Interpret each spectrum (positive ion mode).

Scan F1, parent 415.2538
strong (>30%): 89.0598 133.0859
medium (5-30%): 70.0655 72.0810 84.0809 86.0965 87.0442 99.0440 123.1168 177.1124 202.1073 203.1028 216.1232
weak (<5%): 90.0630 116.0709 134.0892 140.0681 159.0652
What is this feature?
By mass alone: 123.1168 C9H15+, 89.0598 C4H9O2+, 87.0442 C4H7O2+, 86.0965 C5H12N+, 84.0809 C5H10N+, 72.0810 C4H10N+, 70.0655 C4H8N+. Possible markers: 89.0598 (polyethylene glycol unit), 86.0965 (leucine or isoleucine immonium), 70.0655 (proline immonium). Elutes at 130 s.

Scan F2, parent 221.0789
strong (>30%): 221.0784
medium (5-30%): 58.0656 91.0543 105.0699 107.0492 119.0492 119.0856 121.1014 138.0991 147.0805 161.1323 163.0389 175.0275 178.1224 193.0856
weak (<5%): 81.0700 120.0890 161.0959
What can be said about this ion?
By mass alone: 119.0856 C9H11+, 105.0699 C8H9+, 91.0543 C7H7+, 81.0700 C6H9+, 58.0656 C3H8N+. Possible markers: 91.0543 (benzyl or tropylium). Elutes at 136 s.

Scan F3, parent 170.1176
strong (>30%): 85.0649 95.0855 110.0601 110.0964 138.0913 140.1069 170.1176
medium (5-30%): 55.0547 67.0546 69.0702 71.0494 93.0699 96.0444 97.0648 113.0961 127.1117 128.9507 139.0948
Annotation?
Ion C9H16NO2+, likely [M+H]+ of C9H15NO2; structure open. Elutes at 131 s.
Peak formulas, by exact mass: 55.0547: C4H7+ (loss of C5H9NO2) | 67.0546: C5H7+ (loss of C4H9NO2) | 69.0702: C5H9+ (loss of C4H7NO2) | 71.0494: C4H7O+ (loss of C5H9NO) | 85.0649: C5H9O+ (loss of C4H7NO) | 93.0699: C7H9+ (loss of C2H7NO2) | 95.0855: C7H11+ (loss of C2H5NO2) | 96.0444: C5H6NO+ (loss of C4H10O) | 97.0648: C6H9O+ (loss of C3H7NO) | 110.0601: C6H8NO+ (loss of C3H8O) | 110.0964: C7H12N+ (loss of C2H4O2) | 113.0961: C7H13O+ (loss of C2H3NO) | 127.1117: C8H15O+ (loss of HNCO) | 138.0913: C8H12NO+ (loss of CH4O) | 140.1069: C8H14NO+ (loss of CH2O) | 170.1176: C9H16NO2+ (precursor)

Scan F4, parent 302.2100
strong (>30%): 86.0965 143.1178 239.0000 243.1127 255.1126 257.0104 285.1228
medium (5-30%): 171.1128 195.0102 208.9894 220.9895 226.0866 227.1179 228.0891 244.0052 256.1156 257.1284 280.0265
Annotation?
By mass alone: 86.0965 C5H12N+. Possible markers: 86.0965 (leucine or isoleucine immonium). Elutes at 135 s.

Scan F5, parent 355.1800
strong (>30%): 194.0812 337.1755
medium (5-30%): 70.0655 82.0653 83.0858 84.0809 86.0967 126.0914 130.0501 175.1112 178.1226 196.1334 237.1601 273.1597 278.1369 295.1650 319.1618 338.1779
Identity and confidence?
By mass alone: 130.0501 C5H8NO3+, 86.0967 C5H12N+, 84.0809 C5H10N+, 83.0858 C6H11+, 82.0653 C5H8N+, 70.0655 C4H8N+. Possible markers: 84.0809 (lysine or pipecolate immonium). Elutes at 143 s.

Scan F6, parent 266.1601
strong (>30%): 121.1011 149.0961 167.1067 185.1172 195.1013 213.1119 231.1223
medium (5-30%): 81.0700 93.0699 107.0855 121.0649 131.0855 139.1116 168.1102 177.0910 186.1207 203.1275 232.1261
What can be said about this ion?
Tentatively 2,3-dihydroxyundecanedioic acid, O=C(O)CCCCCCCC(O)C(O)C(=O)O or a related isomer (C11H20O6, [M+NH4]+). Elutes at 134 s.
Peak formulas, by exact mass: 81.0700: C6H9+ (loss of C5H15NO6) | 93.0699: C7H9+ (loss of C4H15NO6) | 107.0855: C8H11+ (loss of C3H13NO6) | 121.0649: C8H9O+ (loss of C3H15NO5) | 131.0855: C10H11+ (loss of CH13NO6) | 139.1116: C9H15O+ (loss of C2H9NO5) | 149.0961: C10H13O+ (loss of CH11NO5) | 167.1067: C10H15O2+ (loss of CH9NO4) | 177.0910: C11H13O2+ (loss of H11NO4) | 185.1172: C10H17O3+ (loss of CH7NO3) | 195.1013: C11H15O3+ (loss of H9NO3) | 203.1275: C10H19O4+ (loss of CH5NO2) | 213.1119: C11H17O4+ (loss of 2 H2O + NH3) | 231.1223: C11H19O5+ (loss of H2O + NH3)
Ranked candidates for C11H20O6 [M+NH4]+: 0.24 2,3-dihydroxyundecanedioic acid, O=C(O)CCCCCCCC(O)C(O)C(=O)O | 0.76 not listed

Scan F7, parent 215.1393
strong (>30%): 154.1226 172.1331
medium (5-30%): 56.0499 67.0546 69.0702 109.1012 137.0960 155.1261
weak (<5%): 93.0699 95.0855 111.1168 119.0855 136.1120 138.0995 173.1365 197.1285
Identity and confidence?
Likely Dethiobiotin, CC1NC(=O)NC1CCCCCC(=O)O (C10H18N2O3, [M+H]+). Elutes at 131 s.
Peak formulas, by exact mass: 56.0499: C3H6N+ (loss of C7H13NO3) | 67.0546: C5H7+ (loss of C5H12N2O3) | 69.0702: C5H9+ (loss of C5H10N2O3) | 109.1012: C8H13+ (loss of C2H6N2O3) | 137.0960: C9H13O+ (loss of CH6N2O2) | 154.1226: C9H16NO+ (loss of CH3NO2) | 172.1331: C9H18NO2+ (loss of HNCO)
Ranked candidates for C10H18N2O3 [M+H]+: 0.78 Dethiobiotin, CC1NC(=O)NC1CCCCCC(=O)O | 0.22 not listed

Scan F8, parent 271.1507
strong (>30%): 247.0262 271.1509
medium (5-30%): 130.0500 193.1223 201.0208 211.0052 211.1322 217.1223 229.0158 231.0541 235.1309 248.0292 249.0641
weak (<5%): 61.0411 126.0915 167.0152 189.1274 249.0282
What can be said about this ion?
Probably not a sample metabolite as such: calcium adduct ion, CaC12H27N2S+. Elutes at 137 s.

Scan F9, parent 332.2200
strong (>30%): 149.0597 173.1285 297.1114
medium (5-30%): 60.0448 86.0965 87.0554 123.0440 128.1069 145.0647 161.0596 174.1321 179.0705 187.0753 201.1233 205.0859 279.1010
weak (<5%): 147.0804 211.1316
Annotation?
Tentatively Ser-Ile-Ile, CCC(C)C(NC(=O)C(NC(=O)C(N)CO)C(C)CC)C(=O)O or a related isomer (C15H29N3O5, [M+H]+). Class: Carboxylic acids and derivatives. Elutes at 132 s.
Peak formulas, by exact mass: 60.0448: C2H6NO+ | 86.0965: C5H12N+ | 87.0554: C3H7N2O+ | 123.0440: C7H7O2+ | 128.1069: C7H14NO+ | 145.0647: C10H9O+ (loss of C5H21N3O4) | 149.0597: C9H9O2+ (loss of C6H21N3O3) | 161.0596: C10H9O2+ (loss of C5H21N3O3) | 173.1285: C8H17N2O2+ (loss of C7H13NO3) | 179.0705: C10H11O3+ (loss of C5H19N3O2) | 201.1233: C9H17N2O3+ (loss of C6H13NO2)
Ranked candidates for C15H29N3O5 [M+H]+: 0.09 Ser-Ile-Ile, CCC(C)C(NC(=O)C(NC(=O)C(N)CO)C(C)CC)C(=O)O | 0.04 Ser-Leu-Leu, CC(C)CC(NC(=O)C(CC(C)C)NC(=O)C(N)CO)C(=O)O | 0.03 Ser-Ile-Leu, CCC(C)C(NC(=O)C(N)CO)C(=O)NC(CC(C)C)C(=O)O | 0.84 not listed

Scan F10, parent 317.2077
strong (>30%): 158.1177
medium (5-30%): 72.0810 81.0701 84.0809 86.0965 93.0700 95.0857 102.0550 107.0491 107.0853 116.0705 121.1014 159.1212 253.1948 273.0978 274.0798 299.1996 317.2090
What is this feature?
Ion C15H29N2O5+, likely [M+H]+ of C15H28N2O5; structure open. Elutes at 145 s.
Peak formulas, by exact mass: 72.0810: C4H10N+ | 81.0701: C6H9+ | 84.0809: C5H10N+ | 86.0965: C5H12N+ | 93.0700: C7H9+ | 95.0857: C7H11+ | 102.0550: C4H8NO2+ | 107.0491: C7H7O+ | 107.0853: C8H11+ | 116.0705: C5H10NO2+ | 158.1177: C8H16NO2+ (loss of C7H13NO3) | 317.2090: C15H29N2O5+ (precursor)

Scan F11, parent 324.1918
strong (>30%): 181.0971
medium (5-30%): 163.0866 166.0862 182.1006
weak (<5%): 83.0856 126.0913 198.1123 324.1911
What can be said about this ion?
Ion formula probably C14H27N3NaO4+. A better scan would help confirm this. Elutes at 131 s.
Peak formulas, by exact mass: 126.0913: C7H12NO+ (loss of C7H15N2NaO3) | 163.0866: C9H11N2O+ (loss of C5H16NNaO3) | 166.0862: C9H12NO2+ (loss of C5H15N2NaO2) | 181.0971: C9H13N2O2+ (loss of C5H14NNaO2) | 324.1911: C14H27N3NaO4+ (precursor)

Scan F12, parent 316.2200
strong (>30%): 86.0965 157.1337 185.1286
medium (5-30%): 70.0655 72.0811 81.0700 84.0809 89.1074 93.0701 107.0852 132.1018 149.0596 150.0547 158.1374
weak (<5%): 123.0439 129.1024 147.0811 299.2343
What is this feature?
By mass alone: 107.0852 C8H11+, 93.0701 C7H9+, 89.1074 C4H13N2+, 86.0965 C5H12N+, 84.0809 C5H10N+, 81.0700 C6H9+, 72.0811 C4H10N+, 70.0655 C4H8N+. Possible markers: 86.0965 (leucine or isoleucine immonium). Elutes at 133 s.

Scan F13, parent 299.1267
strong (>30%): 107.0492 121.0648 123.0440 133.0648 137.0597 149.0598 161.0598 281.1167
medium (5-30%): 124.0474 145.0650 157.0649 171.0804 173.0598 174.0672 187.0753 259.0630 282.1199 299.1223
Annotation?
Ion C18H19O4+, likely [M+H]+ of C18H18O4; structure open. Elutes at 144 s.
Peak formulas, by exact mass: 107.0492: C7H7O+ (loss of C11H12O3) | 121.0648: C8H9O+ (loss of C10H10O3) | 123.0440: C7H7O2+ (loss of C11H12O2) | 133.0648: C9H9O+ (loss of C9H10O3) | 137.0597: C8H9O2+ (loss of C10H10O2) | 145.0650: C10H9O+ (loss of C8H10O3) | 149.0598: C9H9O2+ (loss of C9H10O2) | 157.0649: C11H9O+ (loss of C7H10O3) | 161.0598: C10H9O2+ (loss of C8H10O2) | 171.0804: C12H11O+ (loss of C6H8O3) | 173.0598: C11H9O2+ (loss of C7H10O2) | 187.0753: C12H11O2+ (loss of C6H8O2) | 281.1167: C18H17O3+ (loss of H2O)
Ranked candidates for C18H18O4 [M+H]+: 0.40 Enterolactone, O=C1OCC(Cc2cccc(O)c2)C1Cc1cccc(O)c1 | 0.60 not listed

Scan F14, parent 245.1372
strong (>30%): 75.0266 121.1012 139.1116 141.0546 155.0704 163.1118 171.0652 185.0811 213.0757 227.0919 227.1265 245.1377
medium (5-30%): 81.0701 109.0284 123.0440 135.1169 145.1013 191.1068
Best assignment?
Neutral losses: H2O to 227.1265. By mass alone: 145.1013 C11H13+, 135.1169 C10H15+, 81.0701 C6H9+. Elutes at 146 s.

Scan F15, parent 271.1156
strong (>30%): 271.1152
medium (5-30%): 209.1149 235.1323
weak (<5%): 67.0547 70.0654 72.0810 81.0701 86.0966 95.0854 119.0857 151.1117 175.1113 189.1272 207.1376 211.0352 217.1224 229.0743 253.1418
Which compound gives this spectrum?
By mass alone: 119.0857 C9H11+, 95.0854 C7H11+, 86.0966 C5H12N+, 81.0701 C6H9+, 72.0810 C4H10N+, 70.0654 C4H8N+, 67.0547 C5H7+. Possible markers: 86.0966 (leucine or isoleucine immonium), 70.0654 (proline immonium). Elutes at 133 s.

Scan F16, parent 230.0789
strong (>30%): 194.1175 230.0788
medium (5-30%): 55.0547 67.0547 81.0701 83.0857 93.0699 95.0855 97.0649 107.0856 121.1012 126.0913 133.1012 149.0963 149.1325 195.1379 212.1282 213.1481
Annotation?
Ion C11H13NNaO3+, likely [M+Na]+ of C11H13NO3; structure open. Another ion of the same compound would help confirm this. Elutes at 138 s.
Peak formulas, by exact mass: 55.0547: C4H7+ (loss of C7H6NNaO3) | 67.0547: C5H7+ (loss of C6H6NNaO3) | 81.0701: C6H9+ (loss of C5H4NNaO3) | 83.0857: C6H11+ (loss of C5H2NNaO3) | 93.0699: C7H9+ (loss of C4H4NNaO3) | 95.0855: C7H11+ (loss of C4H2NNaO3) | 97.0649: C6H9O+ (loss of C5H4NNaO2) | 107.0856: C8H11+ (loss of C3H2NNaO3) | 126.0913: C7H12NO+ (loss of C4HNaO2) | 133.1012: C10H13+ (loss of CNNaO3) | 149.0963: C10H13O+ (loss of CNNaO2) | 230.0788: C11H13NNaO3+ (precursor)

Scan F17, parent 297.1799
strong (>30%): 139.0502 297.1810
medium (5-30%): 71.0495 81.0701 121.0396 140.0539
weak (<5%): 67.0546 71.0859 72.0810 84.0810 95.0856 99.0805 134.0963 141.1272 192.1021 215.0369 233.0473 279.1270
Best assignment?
By mass alone: 81.0701 C6H9+, 71.0495 C4H7O+. Tentative formulas, best first: C15H25N2O4+ (score 0.19, explains 83%). Elutes at 139 s.

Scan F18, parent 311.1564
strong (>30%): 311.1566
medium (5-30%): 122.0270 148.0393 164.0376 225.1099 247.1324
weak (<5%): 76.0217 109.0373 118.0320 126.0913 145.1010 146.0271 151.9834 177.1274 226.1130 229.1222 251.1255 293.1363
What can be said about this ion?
By mass alone: 145.1010 C11H13+. Elutes at 141 s.

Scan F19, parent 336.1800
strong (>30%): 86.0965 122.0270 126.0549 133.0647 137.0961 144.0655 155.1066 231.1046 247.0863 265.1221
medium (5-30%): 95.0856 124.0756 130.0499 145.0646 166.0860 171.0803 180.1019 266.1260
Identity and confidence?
The ion is C18H26NO5+. A better scan would help confirm this. Elutes at 140 s.
Peak formulas, by exact mass: 95.0856: C7H11+ | 133.0647: C9H9O+ | 137.0961: C9H13O+ (loss of C9H13NO4) | 145.0646: C10H9O+ (loss of C8H17NO4) | 155.1066: C9H15O2+ (loss of C9H11NO3) | 166.0860: C9H12NO2+ (loss of C9H14O3) | 171.0803: C12H11O+ (loss of C6H15NO4) | 180.1019: C10H14NO2+ (loss of C8H12O3) | 231.1046: C17H13N+• | 265.1221: C18H17O2+ (loss of H9NO3)

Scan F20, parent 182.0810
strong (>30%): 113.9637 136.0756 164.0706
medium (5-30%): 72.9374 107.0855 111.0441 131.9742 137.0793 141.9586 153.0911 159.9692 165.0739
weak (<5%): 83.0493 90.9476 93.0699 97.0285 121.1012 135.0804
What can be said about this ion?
Ion C9H12NO3+, likely [M+H]+ of C9H11NO3; structure open. Elutes at 142 s.
Peak formulas, by exact mass: 83.0493: C5H7O+ (loss of C4H5NO2) | 93.0699: C7H9+ (loss of C2H3NO3) | 97.0285: C5H5O2+ (loss of C4H7NO) | 107.0855: C8H11+ (loss of CHNO3) | 111.0441: C6H7O2+ (loss of C3H5NO) | 136.0756: C8H10NO+ (loss of CH2O2) | 164.0706: C9H10NO2+ (loss of H2O)

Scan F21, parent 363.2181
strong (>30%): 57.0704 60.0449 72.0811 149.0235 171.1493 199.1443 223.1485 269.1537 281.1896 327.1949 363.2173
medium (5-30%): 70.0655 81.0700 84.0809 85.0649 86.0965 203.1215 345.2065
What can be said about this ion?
Neutral losses: H2O to 345.2065. By mass alone: 86.0965 C5H12N+, 84.0809 C5H10N+, 81.0700 C6H9+, 72.0811 C4H10N+, 70.0655 C4H8N+, 60.0449 C2H6NO+, 57.0704 C4H9+. Possible markers: 86.0965 (leucine or isoleucine immonium), 84.0809 (lysine or pipecolate immonium), 70.0655 (proline immonium). Elutes at 140 s.

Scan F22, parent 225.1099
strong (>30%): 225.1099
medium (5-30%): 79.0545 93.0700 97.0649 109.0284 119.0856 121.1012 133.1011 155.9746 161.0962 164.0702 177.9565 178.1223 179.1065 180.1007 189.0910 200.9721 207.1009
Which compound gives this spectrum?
No annotation. Elutes at 131 s.

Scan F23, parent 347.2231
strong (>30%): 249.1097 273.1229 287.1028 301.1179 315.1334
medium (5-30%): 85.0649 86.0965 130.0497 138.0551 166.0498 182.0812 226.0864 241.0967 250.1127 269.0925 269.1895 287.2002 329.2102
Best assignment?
By mass alone: 130.0497 C5H8NO3+, 86.0965 C5H12N+. Possible markers: 86.0965 (leucine or isoleucine immonium). Elutes at 132 s.

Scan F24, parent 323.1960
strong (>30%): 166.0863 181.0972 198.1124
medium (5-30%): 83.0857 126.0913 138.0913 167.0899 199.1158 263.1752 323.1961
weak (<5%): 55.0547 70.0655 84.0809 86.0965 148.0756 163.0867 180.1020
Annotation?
Ion formula probably C17H27N2O4+. The call may need more than this one scan. Elutes at 135 s.
Peak formulas, by exact mass: 55.0547: C4H7+ | 83.0857: C6H11+ | 126.0913: C7H12NO+ (loss of C10H15NO3) | 138.0913: C8H12NO+ (loss of C9H15NO3) | 166.0863: C9H12NO2+ (loss of C8H15NO2) | 181.0972: C9H13N2O2+ (loss of C8H14O2) | 198.1124: C10H16NO3+ (loss of C7H11NO) | 263.1752: C15H23N2O2+ (loss of C2H4O2) | 323.1961: C17H27N2O4+ (precursor)

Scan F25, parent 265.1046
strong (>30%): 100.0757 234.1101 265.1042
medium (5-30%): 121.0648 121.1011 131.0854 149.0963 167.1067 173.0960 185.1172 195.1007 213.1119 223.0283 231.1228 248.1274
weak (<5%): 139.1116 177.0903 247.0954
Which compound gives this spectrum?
Ion formula probably C12H18NaO5+. Another ion of the same compound would help confirm this. Elutes at 136 s.

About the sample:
Species: Rattus norvegicus
Instrument: Q Exactive
Material: feces
Title: ONR RatStudy
